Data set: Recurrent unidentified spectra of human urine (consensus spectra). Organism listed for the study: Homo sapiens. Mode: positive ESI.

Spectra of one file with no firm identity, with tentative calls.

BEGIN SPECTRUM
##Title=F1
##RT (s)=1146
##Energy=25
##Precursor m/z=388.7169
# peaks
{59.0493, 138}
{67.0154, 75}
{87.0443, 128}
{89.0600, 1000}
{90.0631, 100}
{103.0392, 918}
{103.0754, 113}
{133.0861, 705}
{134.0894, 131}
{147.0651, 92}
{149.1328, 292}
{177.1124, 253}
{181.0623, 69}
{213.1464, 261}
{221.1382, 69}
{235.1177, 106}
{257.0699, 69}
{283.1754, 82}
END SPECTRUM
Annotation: Fragments with one fitting formula: 149.1328 C11H17+, 147.0651 C6H11O4+, 133.0861 C6H13O3+, 103.0754 C5H11O2+, 103.0392 C4H7O3+, 89.0600 C4H9O2+, 87.0443 C4H7O2+, 59.0493 C3H7O+.

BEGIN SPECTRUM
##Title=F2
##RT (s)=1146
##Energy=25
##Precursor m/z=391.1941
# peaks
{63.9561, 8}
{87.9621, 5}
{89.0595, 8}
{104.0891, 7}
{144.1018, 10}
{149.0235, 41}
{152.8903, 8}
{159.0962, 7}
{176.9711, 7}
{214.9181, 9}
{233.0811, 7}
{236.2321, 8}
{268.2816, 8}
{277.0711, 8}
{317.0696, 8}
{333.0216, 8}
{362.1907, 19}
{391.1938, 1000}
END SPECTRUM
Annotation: Fragments with one fitting formula: 144.1018 C7H14NO2+, 89.0595 C4H9O2+.

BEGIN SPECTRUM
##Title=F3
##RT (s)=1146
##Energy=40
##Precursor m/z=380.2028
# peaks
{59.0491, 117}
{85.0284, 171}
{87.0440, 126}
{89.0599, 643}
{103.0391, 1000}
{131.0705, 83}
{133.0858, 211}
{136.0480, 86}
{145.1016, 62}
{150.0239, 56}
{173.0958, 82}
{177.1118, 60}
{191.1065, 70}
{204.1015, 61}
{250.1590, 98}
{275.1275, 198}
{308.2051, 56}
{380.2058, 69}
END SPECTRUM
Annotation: Fragments with one fitting formula: 145.1016 C11H13+, 133.0858 C6H13O3+, 131.0705 C6H11O3+, 103.0391 C4H7O3+, 89.0599 C4H9O2+, 87.0440 C4H7O2+, 85.0284 C4H5O2+, 59.0491 C3H7O+. Formula candidates: C15H30N3O8+ (score 0.19, explains 70%).

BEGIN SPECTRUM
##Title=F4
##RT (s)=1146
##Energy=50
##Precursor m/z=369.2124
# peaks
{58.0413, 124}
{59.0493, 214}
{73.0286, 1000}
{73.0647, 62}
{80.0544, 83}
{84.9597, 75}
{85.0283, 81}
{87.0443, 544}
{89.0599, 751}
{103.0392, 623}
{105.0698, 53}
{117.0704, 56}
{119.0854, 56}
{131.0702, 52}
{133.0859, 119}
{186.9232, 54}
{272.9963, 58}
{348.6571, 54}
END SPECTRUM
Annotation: Formula candidates: C16H33O9+ (score 0.85, explains 81%). Top candidate: [M+H]+ of C16H32O9. Assuming C16H33O9+: assigned ions: 133.0859 C6H13O3+, 131.0702 C6H11O3+, 119.0854 C9H11+, 117.0704 C9H9+, 105.0698 C8H9+, 103.0392 C4H7O3+, 89.0599 C4H9O2+, 87.0443 C4H7O2+, 85.0283 C4H5O2+, 73.0647 C4H9O+, 73.0286 C3H5O2+, 59.0493 C3H7O+.

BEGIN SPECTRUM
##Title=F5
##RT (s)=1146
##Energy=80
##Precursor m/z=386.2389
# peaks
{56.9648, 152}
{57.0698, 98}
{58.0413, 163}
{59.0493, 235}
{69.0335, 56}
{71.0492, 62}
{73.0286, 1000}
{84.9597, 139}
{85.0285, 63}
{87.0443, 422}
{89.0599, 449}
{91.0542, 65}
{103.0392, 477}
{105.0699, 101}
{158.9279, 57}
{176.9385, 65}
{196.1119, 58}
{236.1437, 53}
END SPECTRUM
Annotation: Best ion formula, uncertain: C16H36NO9+. The call may need more than this one scan.
Annotated peaks: 196.1119: C14H14N+; 105.0699: C8H9+; 103.0392: C4H7O3+; 91.0542: C7H7+; 89.0599: C4H9O2+; 87.0443: C4H7O2+; 85.0285: C4H5O2+; 73.0286: C3H5O2+; 71.0492: C4H7O+; 69.0335: C4H5O+; 59.0493: C3H7O+; 57.0698: C4H9+

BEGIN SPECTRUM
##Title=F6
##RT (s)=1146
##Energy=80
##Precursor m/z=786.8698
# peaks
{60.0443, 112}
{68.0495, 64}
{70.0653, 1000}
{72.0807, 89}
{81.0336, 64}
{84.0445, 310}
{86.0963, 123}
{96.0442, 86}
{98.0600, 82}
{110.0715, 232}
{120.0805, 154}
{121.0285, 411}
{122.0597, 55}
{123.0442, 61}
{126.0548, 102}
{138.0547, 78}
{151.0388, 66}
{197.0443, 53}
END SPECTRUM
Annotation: Fragments with one fitting formula: 151.0388 C8H7O3+, 138.0547 C7H8NO2+, 126.0548 C6H8NO2+, 123.0442 C7H7O2+, 120.0805 C8H10N+, 110.0715 C5H8N3+, 98.0600 C5H8NO+, 96.0442 C5H6NO+, 86.0963 C5H12N+, 84.0445 C4H6NO+, 81.0336 C5H5O+, 72.0807 C4H10N+, 70.0653 C4H8N+, 68.0495 C4H6N+, 60.0443 C2H6NO+.

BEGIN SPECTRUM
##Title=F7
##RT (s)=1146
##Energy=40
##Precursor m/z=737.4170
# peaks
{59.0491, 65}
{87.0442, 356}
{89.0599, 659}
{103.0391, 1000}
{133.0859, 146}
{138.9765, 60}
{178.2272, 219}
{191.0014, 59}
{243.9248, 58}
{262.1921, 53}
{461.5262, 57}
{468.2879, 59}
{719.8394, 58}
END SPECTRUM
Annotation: Fragments with one fitting formula: 133.0859 C6H13O3+, 103.0391 C4H7O3+, 89.0599 C4H9O2+, 87.0442 C4H7O2+, 59.0491 C3H7O+.

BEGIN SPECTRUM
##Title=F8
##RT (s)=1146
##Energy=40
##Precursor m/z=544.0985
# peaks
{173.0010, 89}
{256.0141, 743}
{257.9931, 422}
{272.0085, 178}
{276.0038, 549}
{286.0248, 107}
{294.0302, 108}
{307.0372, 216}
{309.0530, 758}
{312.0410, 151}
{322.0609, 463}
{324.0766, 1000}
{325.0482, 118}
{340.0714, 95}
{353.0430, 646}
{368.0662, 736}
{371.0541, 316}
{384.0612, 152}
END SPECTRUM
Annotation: Losses from the precursor: C6H8O6 to 368.0662.
